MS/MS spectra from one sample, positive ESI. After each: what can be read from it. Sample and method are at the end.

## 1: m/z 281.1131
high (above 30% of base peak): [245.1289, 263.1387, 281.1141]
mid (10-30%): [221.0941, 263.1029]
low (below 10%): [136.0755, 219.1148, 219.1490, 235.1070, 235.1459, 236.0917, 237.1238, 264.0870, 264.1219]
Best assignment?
Tentative composition C13H17N2O5+. This ion alone may not settle the call. Retention 2.2 min.

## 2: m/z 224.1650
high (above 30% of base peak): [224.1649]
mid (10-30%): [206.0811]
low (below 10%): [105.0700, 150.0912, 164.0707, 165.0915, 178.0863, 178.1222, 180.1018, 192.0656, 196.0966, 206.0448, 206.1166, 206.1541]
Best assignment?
Likely formula C13H21NO2 ([M+H]+, ion C13H22NO2+). Retention 2.2 min.

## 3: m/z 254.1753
high (above 30% of base peak): [254.1754 [precursor]]
mid (10-30%): [236.0919]
low (below 10%): [164.1072 [C10H14NO+], 168.1388 [C10H18NO+], 180.1386 [C11H18NO+], 190.0867, 192.1022 [C11H14NO2+], 208.0970, 208.1330 [C12H18NO2+], 218.0818, 236.0563, 236.1292, 236.1650 [C14H22NO2+], 237.1244]
Annotation?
Tentative composition C14H24NO3+. The call may need more than this one scan. (p = 0.62). Retention 2.2 min.

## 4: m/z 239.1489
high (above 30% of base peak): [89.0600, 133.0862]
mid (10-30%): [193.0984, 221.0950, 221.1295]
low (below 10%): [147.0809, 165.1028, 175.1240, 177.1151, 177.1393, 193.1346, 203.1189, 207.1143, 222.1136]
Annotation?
Fragments with one fitting formula: 165.1028 C9H13N2O+, 133.0862 C6H13O3+, 89.0600 C4H9O2+. Possible markers: 133.0862 (polyethylene glycol unit), 89.0600 (polyethylene glycol unit). Tentative formulas, best first: C10H23O6+ (score 0.22, explains 36%). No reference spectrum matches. Retention 2.3 min.

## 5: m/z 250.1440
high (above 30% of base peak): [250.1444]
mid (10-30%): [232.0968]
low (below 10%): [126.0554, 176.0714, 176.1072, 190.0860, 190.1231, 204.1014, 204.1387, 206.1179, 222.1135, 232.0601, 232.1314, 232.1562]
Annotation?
Composition C14H20NO3+; not identified further. Retention 2.3 min.

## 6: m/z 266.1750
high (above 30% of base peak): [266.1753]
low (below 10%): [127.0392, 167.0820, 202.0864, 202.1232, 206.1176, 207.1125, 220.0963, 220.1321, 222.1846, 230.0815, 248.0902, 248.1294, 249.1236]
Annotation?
Composition C15H24NO3+; not identified further. Retention 2.4 min.

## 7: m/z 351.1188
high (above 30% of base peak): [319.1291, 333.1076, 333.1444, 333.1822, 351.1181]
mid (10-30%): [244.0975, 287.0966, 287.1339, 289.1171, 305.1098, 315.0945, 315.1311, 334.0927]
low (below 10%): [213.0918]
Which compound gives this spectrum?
Precursor loses NH3 to 334.0927, H2O to 333.1076. Formula: undetermined. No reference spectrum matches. Retention 2.4 min.

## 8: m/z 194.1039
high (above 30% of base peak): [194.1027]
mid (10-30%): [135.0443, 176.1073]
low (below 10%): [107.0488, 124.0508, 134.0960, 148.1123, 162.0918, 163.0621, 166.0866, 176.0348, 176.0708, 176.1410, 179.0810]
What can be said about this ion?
Tentative composition C8H12N5O+. Retention 2.4 min.

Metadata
Source given for the study: environmental samples
Acquired on: Q-Exactive
Preparation in this study: Dissolved organic matter extracts analysed by untargeted LC-MS/MS on a Q-Exactive instrument.
Sample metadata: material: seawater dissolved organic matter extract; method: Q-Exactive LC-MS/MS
Study: DOM Scripps Pier - 02162016
